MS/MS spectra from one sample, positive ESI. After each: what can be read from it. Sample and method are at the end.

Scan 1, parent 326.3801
186.222 0.23 [C12H28N+] / 187.226 0.05 / 269.159 0.03 / 326.379 1.00 [C22H48N+ (precursor)]
Annotation: Tentatively Didecyl-dimethylammonium, CCCCCCCCCC[N+](C)(C)CCCCCCCCCC or a related isomer (C22H48N, [M]+). (p = 0.68). Elutes at 482 s.
Structure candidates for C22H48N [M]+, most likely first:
- 68% Didecyl-dimethylammonium, CCCCCCCCCC[N+](C)(C)CCCCCCCCCC
- 32% something else

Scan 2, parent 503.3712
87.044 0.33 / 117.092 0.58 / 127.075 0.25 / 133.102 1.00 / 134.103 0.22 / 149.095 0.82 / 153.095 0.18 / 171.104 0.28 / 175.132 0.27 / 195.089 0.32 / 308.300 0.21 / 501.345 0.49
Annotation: Small ions: 133.102 C10H13+, 87.044 C4H7O2+. No formula scored well. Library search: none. Elutes at 491 s.

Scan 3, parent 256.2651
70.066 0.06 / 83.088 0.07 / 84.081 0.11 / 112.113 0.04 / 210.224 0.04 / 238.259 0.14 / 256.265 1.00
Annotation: Ion formula C16H34NO+; adduct and structure open. A better scan would help confirm this. Elutes at 550 s.

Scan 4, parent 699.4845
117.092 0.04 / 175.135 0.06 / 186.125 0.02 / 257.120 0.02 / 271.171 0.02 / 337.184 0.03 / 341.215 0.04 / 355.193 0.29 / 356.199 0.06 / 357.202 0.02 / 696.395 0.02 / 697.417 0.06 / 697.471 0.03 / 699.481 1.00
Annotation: Ranked ion formulas (unconfirmed): C34H73N2O8P2+, score 0.11. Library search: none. Elutes at 566 s.

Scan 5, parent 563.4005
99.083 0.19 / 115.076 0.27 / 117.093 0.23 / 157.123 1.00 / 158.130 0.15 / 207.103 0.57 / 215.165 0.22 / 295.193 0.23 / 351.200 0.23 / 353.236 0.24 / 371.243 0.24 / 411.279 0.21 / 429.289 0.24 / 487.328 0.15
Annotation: Small ions: 157.123 C9H17O2+, 115.076 C6H11O2+. No formula scored well. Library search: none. Elutes at 567 s.

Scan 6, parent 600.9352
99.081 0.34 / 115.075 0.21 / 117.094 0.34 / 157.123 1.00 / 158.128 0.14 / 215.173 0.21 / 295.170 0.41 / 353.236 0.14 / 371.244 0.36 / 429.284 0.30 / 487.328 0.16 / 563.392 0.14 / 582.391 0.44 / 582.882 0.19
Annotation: Small ions: 157.123 C9H17O2+, 99.081 C6H11O+. No formula scored well. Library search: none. Elutes at 579 s.

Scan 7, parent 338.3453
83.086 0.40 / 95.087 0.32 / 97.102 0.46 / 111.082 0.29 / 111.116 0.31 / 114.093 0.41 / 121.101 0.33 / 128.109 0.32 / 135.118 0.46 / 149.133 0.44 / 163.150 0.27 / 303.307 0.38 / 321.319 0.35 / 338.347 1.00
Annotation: Precursor loses NH3 to 321.319, H2O + NH3 to 303.307. Small ions: 135.118 C10H15+, 121.101 C9H13+, 111.116 C8H15+, 97.102 C7H13+, 83.086 C6H11+. No formula scored well. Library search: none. Elutes at 583 s.

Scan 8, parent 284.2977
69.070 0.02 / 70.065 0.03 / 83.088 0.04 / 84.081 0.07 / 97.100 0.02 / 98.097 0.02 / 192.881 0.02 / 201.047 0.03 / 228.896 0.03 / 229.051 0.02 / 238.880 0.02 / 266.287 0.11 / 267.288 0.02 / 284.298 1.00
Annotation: Precursor loses H2O to 266.287. Small ions: 98.097 C6H12N+, 84.081 C5H10N+, 70.065 C4H8N+, 69.070 C5H9+. Commonly read as 84.081 (lysine or pipecolate immonium), 70.065 (proline immonium), though other structures fit. No formula scored well. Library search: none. Elutes at 586 s.

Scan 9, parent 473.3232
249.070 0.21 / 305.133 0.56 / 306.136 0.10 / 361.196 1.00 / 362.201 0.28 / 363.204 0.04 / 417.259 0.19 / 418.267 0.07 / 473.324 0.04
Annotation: Precursor loses C4H8 to 417.259. Ranked ion formulas (unconfirmed): C24H45N2O7+, score 0.18. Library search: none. Elutes at 588 s.

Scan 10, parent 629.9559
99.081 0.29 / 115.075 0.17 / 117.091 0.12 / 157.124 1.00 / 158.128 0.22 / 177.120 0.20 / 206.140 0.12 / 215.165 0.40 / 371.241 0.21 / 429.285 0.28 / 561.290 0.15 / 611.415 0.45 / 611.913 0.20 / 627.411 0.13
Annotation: Small ions: 117.091 C6H13O2+, 99.081 C6H11O+. No formula scored well. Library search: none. Elutes at 592 s.

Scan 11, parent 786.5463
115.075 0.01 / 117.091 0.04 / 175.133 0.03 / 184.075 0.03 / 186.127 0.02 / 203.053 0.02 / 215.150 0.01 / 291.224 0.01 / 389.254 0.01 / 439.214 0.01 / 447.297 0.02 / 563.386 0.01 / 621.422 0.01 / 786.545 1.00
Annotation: Small ions: 117.091 C6H13O2+. No formula scored well. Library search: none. Elutes at 606 s.

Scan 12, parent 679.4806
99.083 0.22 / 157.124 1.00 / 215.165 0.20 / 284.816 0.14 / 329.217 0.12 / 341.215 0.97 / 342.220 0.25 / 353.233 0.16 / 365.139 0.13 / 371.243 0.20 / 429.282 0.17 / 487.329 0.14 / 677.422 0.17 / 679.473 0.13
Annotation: No formula scored well. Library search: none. Elutes at 612 s.

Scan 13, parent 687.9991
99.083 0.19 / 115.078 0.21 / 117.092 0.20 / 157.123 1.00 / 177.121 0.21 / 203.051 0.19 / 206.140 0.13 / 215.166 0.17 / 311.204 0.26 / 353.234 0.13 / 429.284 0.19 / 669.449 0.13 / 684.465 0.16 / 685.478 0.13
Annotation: Small ions: 157.123 C9H17O2+, 117.092 C6H13O2+. No formula scored well. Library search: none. Elutes at 613 s.

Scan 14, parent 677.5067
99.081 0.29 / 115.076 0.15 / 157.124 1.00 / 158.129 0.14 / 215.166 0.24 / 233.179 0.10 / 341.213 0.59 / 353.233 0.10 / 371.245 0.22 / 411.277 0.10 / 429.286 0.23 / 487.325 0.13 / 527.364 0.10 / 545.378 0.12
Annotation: Small ions: 115.076 C6H11O2+, 99.081 C6H11O+. No formula scored well. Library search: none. Elutes at 614 s.

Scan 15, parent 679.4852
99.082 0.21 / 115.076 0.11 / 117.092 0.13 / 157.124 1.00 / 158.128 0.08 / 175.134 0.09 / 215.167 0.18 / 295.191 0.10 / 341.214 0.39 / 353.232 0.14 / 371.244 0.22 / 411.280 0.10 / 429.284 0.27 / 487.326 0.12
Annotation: Small ions: 117.092 C6H13O2+, 115.076 C6H11O2+. No formula scored well. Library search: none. Elutes at 614 s.

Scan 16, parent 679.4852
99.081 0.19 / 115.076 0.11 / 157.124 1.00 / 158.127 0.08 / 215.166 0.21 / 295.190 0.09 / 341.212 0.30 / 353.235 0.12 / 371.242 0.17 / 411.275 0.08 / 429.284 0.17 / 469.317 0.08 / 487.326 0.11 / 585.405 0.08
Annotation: Small ions: 115.076 C6H11O2+, 99.081 C6H11O+. No formula scored well. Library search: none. Elutes at 616 s.

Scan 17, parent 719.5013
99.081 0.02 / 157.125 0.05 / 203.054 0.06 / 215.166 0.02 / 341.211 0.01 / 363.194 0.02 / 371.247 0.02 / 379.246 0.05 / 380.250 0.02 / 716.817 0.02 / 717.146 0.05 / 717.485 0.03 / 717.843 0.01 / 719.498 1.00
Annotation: Small ions: 99.081 C6H11O+. No formula scored well. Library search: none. Elutes at 623 s.

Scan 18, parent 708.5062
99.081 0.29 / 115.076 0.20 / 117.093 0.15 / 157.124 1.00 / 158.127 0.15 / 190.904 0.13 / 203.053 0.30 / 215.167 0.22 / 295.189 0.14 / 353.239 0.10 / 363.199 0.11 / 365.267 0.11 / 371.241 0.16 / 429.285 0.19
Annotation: Small ions: 115.076 C6H11O2+, 99.081 C6H11O+. No formula scored well. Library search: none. Elutes at 624 s.

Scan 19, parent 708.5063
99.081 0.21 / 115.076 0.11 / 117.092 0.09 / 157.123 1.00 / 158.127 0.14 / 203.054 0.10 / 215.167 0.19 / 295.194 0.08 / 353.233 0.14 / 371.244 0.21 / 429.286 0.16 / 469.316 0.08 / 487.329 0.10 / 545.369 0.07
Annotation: Ranked ion formulas (unconfirmed): C40H70NO9+, score 0.58. If right, neutral C40H69NO9, [M+H]+. If C40H70NO9+: fragments: 545.369 C29H53O9+, 487.329 C26H47O8+, 469.316 C26H45O7+, 429.286 C23H41O7+, 371.244 C20H35O6+, 353.233 C20H33O5+, 203.054 C8H11O6+, 157.123 C9H17O2+, 117.092 C6H13O2+, 115.076 C6H11O2+, 99.081 C6H11O+. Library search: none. Elutes at 626 s.

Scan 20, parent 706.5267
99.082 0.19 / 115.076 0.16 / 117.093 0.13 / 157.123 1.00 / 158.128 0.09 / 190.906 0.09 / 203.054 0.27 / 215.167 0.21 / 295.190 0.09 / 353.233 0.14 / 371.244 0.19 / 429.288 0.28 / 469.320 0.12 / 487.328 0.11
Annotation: Small ions: 157.123 C9H17O2+, 115.076 C6H11O2+. No formula scored well. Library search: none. Elutes at 629 s.

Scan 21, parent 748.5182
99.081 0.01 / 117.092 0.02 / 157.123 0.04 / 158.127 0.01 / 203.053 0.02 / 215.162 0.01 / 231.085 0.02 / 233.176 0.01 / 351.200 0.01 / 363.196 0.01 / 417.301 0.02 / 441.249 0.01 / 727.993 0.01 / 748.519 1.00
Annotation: Small ions: 157.123 C9H17O2+, 99.081 C6H11O+. No formula scored well. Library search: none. Elutes at 635 s.

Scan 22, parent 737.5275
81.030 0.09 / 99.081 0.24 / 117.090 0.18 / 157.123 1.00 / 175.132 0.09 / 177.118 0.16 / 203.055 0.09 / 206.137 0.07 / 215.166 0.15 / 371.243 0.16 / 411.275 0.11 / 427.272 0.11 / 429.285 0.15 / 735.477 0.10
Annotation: Small ions: 157.123 C9H17O2+. No formula scored well. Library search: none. Elutes at 636 s.

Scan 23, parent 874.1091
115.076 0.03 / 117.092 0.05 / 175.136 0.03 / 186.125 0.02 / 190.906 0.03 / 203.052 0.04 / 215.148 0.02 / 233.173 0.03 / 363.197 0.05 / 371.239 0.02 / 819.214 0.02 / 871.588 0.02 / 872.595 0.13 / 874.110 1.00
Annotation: Small ions: 117.092 C6H13O2+, 115.076 C6H11O2+. No formula scored well. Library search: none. Elutes at 640 s.

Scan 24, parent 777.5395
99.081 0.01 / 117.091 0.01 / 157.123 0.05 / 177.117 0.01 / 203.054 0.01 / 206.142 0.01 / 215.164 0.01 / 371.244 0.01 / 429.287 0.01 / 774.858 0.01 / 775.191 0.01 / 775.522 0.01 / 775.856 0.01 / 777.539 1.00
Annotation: Small ions: 157.123 C9H17O2+, 99.081 C6H11O+. No formula scored well. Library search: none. Elutes at 652 s.

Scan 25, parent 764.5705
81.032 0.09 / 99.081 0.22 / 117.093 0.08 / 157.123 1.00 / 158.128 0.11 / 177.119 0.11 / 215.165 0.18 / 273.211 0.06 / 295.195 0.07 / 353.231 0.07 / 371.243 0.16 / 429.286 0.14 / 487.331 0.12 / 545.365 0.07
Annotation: Small ions: 157.123 C9H17O2+. No formula scored well. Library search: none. Elutes at 652 s.

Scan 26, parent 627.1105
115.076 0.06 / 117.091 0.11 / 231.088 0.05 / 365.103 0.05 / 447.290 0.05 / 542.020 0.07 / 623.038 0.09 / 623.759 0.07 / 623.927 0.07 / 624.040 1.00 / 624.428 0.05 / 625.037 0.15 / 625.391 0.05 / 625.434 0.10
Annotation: Small ions: 117.091 C6H13O2+, 115.076 C6H11O2+. No formula scored well. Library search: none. Elutes at 666 s.

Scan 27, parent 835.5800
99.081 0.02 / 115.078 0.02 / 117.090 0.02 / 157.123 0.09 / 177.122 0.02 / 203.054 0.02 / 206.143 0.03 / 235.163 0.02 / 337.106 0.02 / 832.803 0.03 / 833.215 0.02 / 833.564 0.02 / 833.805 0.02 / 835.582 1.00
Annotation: Small ions: 157.123 C9H17O2+, 99.081 C6H11O+. No formula scored well. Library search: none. Elutes at 672 s.

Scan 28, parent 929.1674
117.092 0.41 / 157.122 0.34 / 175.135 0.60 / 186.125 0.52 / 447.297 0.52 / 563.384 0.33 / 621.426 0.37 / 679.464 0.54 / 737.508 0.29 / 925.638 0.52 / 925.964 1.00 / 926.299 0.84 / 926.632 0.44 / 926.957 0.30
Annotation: Small ions: 117.092 C6H13O2+. No formula scored well. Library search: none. Elutes at 673 s.

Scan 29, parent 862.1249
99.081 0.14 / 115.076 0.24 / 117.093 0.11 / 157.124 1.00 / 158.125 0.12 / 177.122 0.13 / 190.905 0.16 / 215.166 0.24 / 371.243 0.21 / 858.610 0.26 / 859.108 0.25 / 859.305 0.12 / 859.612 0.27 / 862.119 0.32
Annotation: Small ions: 115.076 C6H11O2+, 99.081 C6H11O+. No formula scored well. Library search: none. Elutes at 693 s.

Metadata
Source given for the study: food metagenome
Acquired on: maXis
Extract: ethanol-water
Method: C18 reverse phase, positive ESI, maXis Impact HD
Material: beverage
Data set: GFOP - Food - Plate1-26;28
Repository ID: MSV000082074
